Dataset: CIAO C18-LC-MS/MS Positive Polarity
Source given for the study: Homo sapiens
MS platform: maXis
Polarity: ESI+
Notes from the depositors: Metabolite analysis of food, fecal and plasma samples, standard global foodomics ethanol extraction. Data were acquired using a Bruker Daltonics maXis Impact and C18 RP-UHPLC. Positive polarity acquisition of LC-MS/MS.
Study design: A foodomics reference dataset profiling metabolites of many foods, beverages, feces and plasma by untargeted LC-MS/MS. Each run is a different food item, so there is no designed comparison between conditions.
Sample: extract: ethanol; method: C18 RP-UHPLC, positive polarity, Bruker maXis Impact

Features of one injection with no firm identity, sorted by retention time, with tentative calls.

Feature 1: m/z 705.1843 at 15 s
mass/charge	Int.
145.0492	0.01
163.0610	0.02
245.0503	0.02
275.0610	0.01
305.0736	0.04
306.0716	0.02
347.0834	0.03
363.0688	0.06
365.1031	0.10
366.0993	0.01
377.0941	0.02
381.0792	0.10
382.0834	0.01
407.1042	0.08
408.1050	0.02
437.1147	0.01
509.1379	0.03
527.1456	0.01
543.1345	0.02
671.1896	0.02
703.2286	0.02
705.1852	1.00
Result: C27H38NaO20+; most likely C27H38O20 as [M+Na]+. No structure assigned. A better scan would help confirm this. (p = 0.85).
Fragment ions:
  705.1852 C27H38NaO20+ precursor
  543.1345 C21H28NaO15+
  527.1456 C16H31O19+
  509.1379 C16H29O18+
  437.1147 C13H25O16+
  407.1042 C12H23O15+
  381.0792 C15H18NaO10+
  365.1031 C21H17O6+
  363.0688 C15H16NaO9+
  306.0716 C13H15NaO7+•
  305.0736 C8H17O12+
  275.0610 C7H15O11+
  245.0503 C6H13O10+
  163.0610 C6H11O5+
  145.0492 C6H9O4+

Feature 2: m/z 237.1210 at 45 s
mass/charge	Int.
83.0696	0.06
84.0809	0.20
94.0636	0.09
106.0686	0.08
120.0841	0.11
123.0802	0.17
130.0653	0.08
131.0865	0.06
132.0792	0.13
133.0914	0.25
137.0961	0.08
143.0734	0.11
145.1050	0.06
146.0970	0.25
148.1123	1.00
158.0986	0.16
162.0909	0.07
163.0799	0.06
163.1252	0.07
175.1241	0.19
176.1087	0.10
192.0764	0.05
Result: By mass alone: 84.0809 C5H10N+. Possible markers: 84.0809 (lysine or pipecolate immonium).

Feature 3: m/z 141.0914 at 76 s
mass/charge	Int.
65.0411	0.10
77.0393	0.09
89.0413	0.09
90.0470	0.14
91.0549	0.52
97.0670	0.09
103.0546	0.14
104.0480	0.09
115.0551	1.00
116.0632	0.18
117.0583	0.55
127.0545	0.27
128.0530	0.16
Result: No annotation.
